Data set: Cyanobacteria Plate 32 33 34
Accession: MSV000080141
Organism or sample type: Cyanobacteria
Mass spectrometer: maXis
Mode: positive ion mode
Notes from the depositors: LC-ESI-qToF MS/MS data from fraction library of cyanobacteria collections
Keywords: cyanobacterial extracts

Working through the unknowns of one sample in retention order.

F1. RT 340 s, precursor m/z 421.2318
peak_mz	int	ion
107.0476	10
135.0803	50
136.0838	12
146.9860	9
149.0596	17	C9H9O2+
149.0894	6
220.0874	5
255.1431	5
419.2201	17
421.2324	100	precursor
Call: Tentatively Tri(butoxyethyl)phosphate, CCCCOCCOP(=O)(OCCOCCCC)OCCOCCCC (C18H39O7P, [M+Na]+). A better scan would help confirm this.
Structure candidates for C18H39O7P [M+Na]+, most likely first: Tri(butoxyethyl)phosphate, CCCCOCCOP(=O)(OCCOCCCC)OCCOCCCC 64%; tris(4-hydroxy-3,3-dimethylbutyl) phosphate, CC(C)(CO)CCOP(=O)(OCCC(C)(C)CO)OCCC(C)(C)CO 3%; other 33%

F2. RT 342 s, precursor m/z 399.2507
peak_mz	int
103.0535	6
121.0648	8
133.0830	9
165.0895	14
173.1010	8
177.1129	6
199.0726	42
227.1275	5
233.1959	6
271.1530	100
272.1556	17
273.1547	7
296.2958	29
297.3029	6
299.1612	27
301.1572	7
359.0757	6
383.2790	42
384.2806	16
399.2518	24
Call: Ion formula probably C18H40O7P+. A better scan would help confirm this. Much of the strong signal is not assigned to this ion.

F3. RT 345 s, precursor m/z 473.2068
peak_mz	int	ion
107.0476	14	C5H8NaO+
121.0659	3
133.0863	3
135.0805	37
136.0842	3
147.0806	3
161.0962	5	C11H13O+
173.0964	13	C12H13O+
191.1071	100	C12H15O2+
192.1089	4
209.1160	3
229.0804	13
235.1320	3
253.1445	4	C14H21O4+
309.2052	15
310.2067	3
323.1648	12
359.2041	8
437.2279	9	C25H34NaO5+
459.2719	3
471.3369	3
473.2068	56	precursor
Call: [M+Na]+ of C25H35ClO5; a weak lead is CCCCOCC(O)COc1ccc(C(C)(C)c2ccc(OCC(O)CCl)cc2)cc1 or something close to it. Class: Benzene and substituted derivatives.
Structure candidates for C25H35ClO5 [M+Na]+, most likely first: CCCCOCC(O)COc1ccc(C(C)(C)c2ccc(OCC(O)CCl)cc2)cc1 43%; other 57%
